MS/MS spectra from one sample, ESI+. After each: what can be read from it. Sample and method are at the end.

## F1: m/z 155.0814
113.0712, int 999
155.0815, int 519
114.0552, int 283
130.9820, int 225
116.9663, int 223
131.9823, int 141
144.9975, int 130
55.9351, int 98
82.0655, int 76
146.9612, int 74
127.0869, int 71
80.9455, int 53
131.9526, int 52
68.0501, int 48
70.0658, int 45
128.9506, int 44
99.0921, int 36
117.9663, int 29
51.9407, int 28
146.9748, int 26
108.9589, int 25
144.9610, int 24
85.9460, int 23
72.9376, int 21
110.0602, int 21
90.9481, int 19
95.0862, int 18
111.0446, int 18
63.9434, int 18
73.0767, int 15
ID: Best ion formula, uncertain: C7H11N2O2+. This scan alone may not settle the call. (p = 0.87). Retention 40 s.
Annotated peaks: 68.0501 = C4H6N+ loss of C3H5NO2; 70.0658 = C4H8N+ loss of C3H3NO2; 82.0655 = C5H8N+ loss of C2H3NO2; 113.0712 = C5H9N2O+ loss of C2H2O; 114.0552 = C5H8NO2+ loss of C2H3N; 127.0869 = C6H11N2O+ loss of CO; 155.0815 = C7H11N2O2+ (precursor)
Structure candidates for C7H10N2O2 [M+H]+, most likely first: Cyclo-prolylglycine, O=C1NCC(=O)N2CCCC12, p=41%; 5,8-diazaspiro[3.5]nonane-6,9-dione, O=C1CNC(=O)C2(CCC2)N1, p=3%; 1-cyclopropylpiperazine-2,5-dione, O=C1CN(C2CC2)C(=O)CN1, p=3%; 6,7,8,8a-tetrahydro-4H-pyrrolo[1,2-a]pyrazine-1,3-dione, O=C1CN2CCCC2C(=O)N1, p=3%; not listed, p=50%

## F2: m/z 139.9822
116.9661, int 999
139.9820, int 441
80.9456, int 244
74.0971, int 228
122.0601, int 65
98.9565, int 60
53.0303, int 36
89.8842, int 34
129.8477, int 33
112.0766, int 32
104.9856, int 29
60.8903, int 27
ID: Likely inorganic or metal-containing ion. (p = 0.80). Retention 44 s.

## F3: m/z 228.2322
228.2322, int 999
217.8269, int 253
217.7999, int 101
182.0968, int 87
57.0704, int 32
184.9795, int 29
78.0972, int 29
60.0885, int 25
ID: Best ion formula, uncertain: C14H30NO+. This scan alone may not settle the call. Retention 44 s.

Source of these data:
Organisms in the study include: Botrytis cinerea, Bacillus subtilis
MS platform: Q Exactive HF
Preparation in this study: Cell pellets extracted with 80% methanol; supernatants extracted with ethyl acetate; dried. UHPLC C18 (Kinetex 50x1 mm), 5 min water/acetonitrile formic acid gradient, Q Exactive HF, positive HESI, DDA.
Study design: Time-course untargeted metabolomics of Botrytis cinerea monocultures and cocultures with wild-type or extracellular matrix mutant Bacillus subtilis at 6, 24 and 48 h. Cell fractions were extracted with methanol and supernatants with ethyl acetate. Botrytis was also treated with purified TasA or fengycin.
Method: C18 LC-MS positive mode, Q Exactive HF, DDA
Study: Botrytis-Bacillus - Interaction
Repository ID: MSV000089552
